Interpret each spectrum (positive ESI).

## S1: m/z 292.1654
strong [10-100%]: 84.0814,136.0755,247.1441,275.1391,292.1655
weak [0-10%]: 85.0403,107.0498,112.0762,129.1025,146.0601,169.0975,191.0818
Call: C15H22N3O3+; most likely C15H21N3O3 as [M+H]+. No structure assigned. tR 3.0 min.

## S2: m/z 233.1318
strong [10-100%]: 70.0659 [C4H8N+ (C6H13NO2S lost)],136.0506,169.1337 [C9H17N2O+ (CH4OS lost)],205.1089,233.1327 [C10H21N2O2S+ (precursor)]
weak [0-10%]: 84.0814,86.0971 [C5H12N+ (C5H9NO2S lost)],98.0969,108.0561,113.1080,141.1022 [C7H13N2O+ (C3H8OS lost)],143.1184,177.1138,215.1211
Call: C10H21N2O2S+; most likely C10H20N2O2S as [M+H]+. No structure assigned. Likely class: Carboxylic acids and derivatives. tR 3.1 min.

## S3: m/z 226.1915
strong [10-100%]: 84.0815 [C5H10N+ (C7H14N2O lost)],86.0971 [C5H12N+ (C7H12N2O lost)],109.0766 [C6H9N2+ (C6H15NO lost)],141.1024 [C7H13N2O+ (C5H11N lost)],209.1290,226.1914 [C12H24N3O+ (precursor)]
weak [0-10%]: 56.9159,60.0035,69.0707 [C5H9+ (C7H15N3O lost)],70.0658 [C4H8N+ (C8H16N2O lost)],111.0917 [C6H11N2+ (C6H13NO lost)],114.0919 [C6H12NO+ (C6H12N2 lost)],125.0555,149.0458,191.8038,194.1648,208.0175
Call: Best ion formula, uncertain: C12H24N3O+. tR 3.0 min.

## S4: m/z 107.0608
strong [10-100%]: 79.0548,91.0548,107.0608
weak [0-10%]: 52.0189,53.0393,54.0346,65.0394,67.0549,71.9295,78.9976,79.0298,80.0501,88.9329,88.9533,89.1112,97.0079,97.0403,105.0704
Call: Best ion formula, uncertain: C6H7N2+. tR 3.0 min.

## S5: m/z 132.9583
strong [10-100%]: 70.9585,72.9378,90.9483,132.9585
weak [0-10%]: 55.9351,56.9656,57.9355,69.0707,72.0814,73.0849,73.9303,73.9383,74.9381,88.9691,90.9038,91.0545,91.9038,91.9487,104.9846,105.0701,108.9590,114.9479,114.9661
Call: Likely inorganic or metal-containing ion. tR 3.2 min.

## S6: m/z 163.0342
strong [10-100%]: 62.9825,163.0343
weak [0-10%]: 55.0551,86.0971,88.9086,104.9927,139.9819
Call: Likely inorganic or metal-containing ion. tR 3.2 min.

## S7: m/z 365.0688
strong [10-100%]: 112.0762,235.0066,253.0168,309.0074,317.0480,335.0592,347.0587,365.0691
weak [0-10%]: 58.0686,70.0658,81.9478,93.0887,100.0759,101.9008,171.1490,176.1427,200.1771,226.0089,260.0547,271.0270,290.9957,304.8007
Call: Neutral losses: H2O to 347.0587, CH2O to 335.0592, C4H8 to 309.0074. Low-mass fragments fit 112.0762 C6H10NO+, 100.0759 C5H10NO+, 70.0658 C4H8N+. Formula candidates: C20H14ClN2O3+ (66% of fragment height). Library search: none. tR 2.9 min.

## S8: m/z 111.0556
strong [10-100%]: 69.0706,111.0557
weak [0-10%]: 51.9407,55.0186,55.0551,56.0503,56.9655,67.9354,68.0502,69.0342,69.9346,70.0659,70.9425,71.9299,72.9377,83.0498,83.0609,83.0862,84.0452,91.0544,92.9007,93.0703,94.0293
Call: Best ion formula, uncertain: C5H7N2O+. The call may need more than this one scan. tR 3.2 min.

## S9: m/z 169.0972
strong [10-100%]: 109.0766 [C6H9N2+ (C2H4O2 lost)],130.9632,141.0297,151.0866 [C8H11N2O+ (H2O lost)],169.0972 [C8H13N2O2+ (precursor)]
weak [0-10%]: 69.0704 [C5H9+ (C3H4N2O2 lost)],70.0659 [C4H8N+ (C4H5NO2 lost)],72.0814 [C4H10N+ (C4H3NO2 lost)],84.0814 [C5H10N+ (C3H3NO2 lost)],85.0765 [C4H9N2+ (C4H4O2 lost)],86.0969 [C5H12N+ (C3HNO2 lost)],98.0970 [C6H12N+ (C2HNO2 lost)],99.0921 [C5H11N2+ (C3H2O2 lost)],100.0760 [C5H10NO+ (C3H3NO lost)],109.0396 [C5H5N2O+ (C3H8O lost)],112.1129,114.0918 [C6H12NO+ (C2HNO lost)],132.9588,133.1042,134.9648,137.0346,137.0713 [C7H9N2O+ (CH4O lost)],148.9733,156.1510
Call: C8H13N2O2+; most likely C8H12N2O2 as [M+H]+. No structure assigned. tR 3.2 min.

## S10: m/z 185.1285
strong [10-100%]: 56.0503 [C3H6N+ (C6H11NO2 lost)],69.0454 [C3H5N2+ (C6H12O2 lost)],69.0705 [C5H9+ (C4H8N2O2 lost)],70.0659 [C4H8N+ (C5H9NO2 lost)],84.0814 [C5H10N+ (C4H7NO2 lost)],86.0970 [C5H12N+ (C4H5NO2 lost)],93.0707 [C7H9+ (C2H8N2O2 lost)],100.0398 [C4H6NO2+ (C5H11N lost)],102.0555 [C4H8NO2+ (C5H9N lost)],108.0813 [C7H10N+ (C2H7NO2 lost)],110.0969 [C7H12N+ (C2H5NO2 lost)],126.1153,139.0866 [C7H11N2O+ (C2H6O lost)],153.1028 [C8H13N2O+ (CH4O lost)],167.0813,185.1286 [C9H17N2O2+ (precursor)]
weak [0-10%]: 57.0706 [C4H9+ (C5H8N2O2 lost)],60.0451 [C2H6NO+ (C7H11NO lost)],68.0503 [C4H6N+ (C5H11NO2 lost)],71.0864 [C5H11+ (C4H6N2O2 lost)],72.0815 [C4H10N+ (C5H7NO2 lost)],82.0659 [C5H8N+ (C4H9NO2 lost)],84.9601,92.0360,95.0737,98.0967 [C6H12N+ (C3H5NO2 lost)],111.0926 [C6H11N2+ (C3H6O2 lost)],114.0916 [C6H12NO+ (C3H5NO lost)],125.0457,139.1230 [C8H15N2+ (CH2O2 lost)],149.0712,157.0976 [C7H13N2O2+ (C2H4 lost)],167.1187 [C9H15N2O+ (H2O lost)],173.8795,180.2143
Call: C9H17N2O2+; most likely C9H16N2O2 as [M+H]+. No structure assigned. tR 2.9 min.

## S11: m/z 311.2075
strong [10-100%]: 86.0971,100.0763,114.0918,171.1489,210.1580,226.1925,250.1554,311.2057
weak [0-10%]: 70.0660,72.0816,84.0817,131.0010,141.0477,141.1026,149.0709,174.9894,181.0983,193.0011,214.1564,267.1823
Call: Low-mass fragments fit 141.1026 C7H13N2O+, 114.0918 C6H12NO+, 100.0763 C5H10NO+, 86.0971 C5H12N+, 72.0816 C4H10N+. No formula scored well. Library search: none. tR 3.2 min.

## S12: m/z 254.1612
strong [10-100%]: 86.0970 [C5H12N+ (C6H8N4O2 lost)],114.0918 [C6H12NO+ (C5H8N4O lost)],151.0868 [C8H11N2O+ (C3H9N3O lost)],169.0972 [C8H13N2O2+ (C3H7N3 lost)],194.1290 [C10H16N3O+ (CH4N2O lost)],195.1131 [C10H15N2O2+ (CH5N3 lost)],236.1757,254.1610 [C11H20N5O2+ (precursor)]
weak [0-10%]: 70.0659 [C4H8N+ (C7H12N4O2 lost)],72.0815 [C4H10N+ (C7H10N4O2 lost)],84.0814 [C5H10N+ (C6H10N4O2 lost)],99.0922 [C5H11N2+ (C6H9N3O2 lost)],111.0922,124.0762 [C7H10NO+ (C4H10N4O lost)],125.0714 [C6H9N2O+ (C5H11N3O lost)],152.1073 [C9H14NO+ (C2H6N4O lost)],166.1343 [C9H16N3+ (C2H4N2O2 lost)],167.1185 [C9H15N2O+ (C2H5N3O lost)],212.1388,220.1092,237.1350 [C11H17N4O2+ (NH3 lost)]
Call: C11H20N5O2+; most likely C11H19N5O2 as [M+H]+. No structure assigned. Likely class: Carboxylic acids and derivatives. tR 3.1 min.
Candidates for C11H19N5O2 [M+H]+, with the chance of each: Verpacamide A, NC(N)=NCCCC1NC(=O)C2CCCN2C1=O 0.38; not listed 0.62

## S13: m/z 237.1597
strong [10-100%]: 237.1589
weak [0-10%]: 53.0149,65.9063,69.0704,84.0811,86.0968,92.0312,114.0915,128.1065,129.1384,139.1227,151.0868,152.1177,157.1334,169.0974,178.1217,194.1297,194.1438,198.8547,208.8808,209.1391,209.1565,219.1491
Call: Neutral losses: H2O to 219.1491, C5H8 to 169.0974. Low-mass fragments fit 151.0868 C8H11N2O+, 114.0915 C6H12NO+, 86.0968 C5H12N+, 84.0811 C5H10N+, 69.0704 C5H9+. No formula scored well. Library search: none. tR 3.0 min.

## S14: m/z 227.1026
strong [10-100%]: 86.0969 [C5H12N+ (C5H3NO4 lost)],149.0712 [C8H9N2O+ (C2H6O3 lost)],191.0817 [C10H11N2O2+ (2 H2O lost)],209.0923 [C10H13N2O3+ (H2O lost)],227.1031 [C10H15N2O4+ (precursor)]
weak [0-10%]: 70.0658 [C4H8N+ (C6H7NO4 lost)],72.0815,84.0813 [C5H10N+ (C5H5NO4 lost)],87.1005,98.0600,100.0760,114.0916 [C6H12NO+ (C4H3NO3 lost)],121.0764 [C7H9N2+ (C3H6O4 lost)],142.1059,149.1074 [C9H13N2+ (CH2O4 lost)],167.0818 [C8H11N2O2+ (C2H4O2 lost)],181.0970,184.0650,203.8826,209.1284
Call: C10H15N2O4+; most likely C10H14N2O4 as [M+H]+. No structure assigned. tR 3.1 min.

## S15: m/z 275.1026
strong [10-100%]: 84.0450 [C4H6NO+ (C10H9NO3 lost)],98.9758,107.0496 [C7H7O+ (C7H8N2O3 lost)],116.9863,136.0759 [C8H10NO+ (C6H5NO3 lost)],247.1076
weak [0-10%]: 125.0713 [C6H9N2O+ (C8H6O3 lost)],134.9965,153.0662 [C7H9N2O2+ (C7H6O2 lost)],157.0177,173.0490,175.0281,193.0388,202.0861
Call: Best ion formula, uncertain: C14H15N2O4+. tR 3.2 min.

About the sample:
Organism or sample type: Caenorhabditis elegans
Acquired on: Q Exactive HF
Sample: material: spent medium (exo-metabolome); genotype: glo-1 null mutant; method: MS2 acquisition: top5
Title: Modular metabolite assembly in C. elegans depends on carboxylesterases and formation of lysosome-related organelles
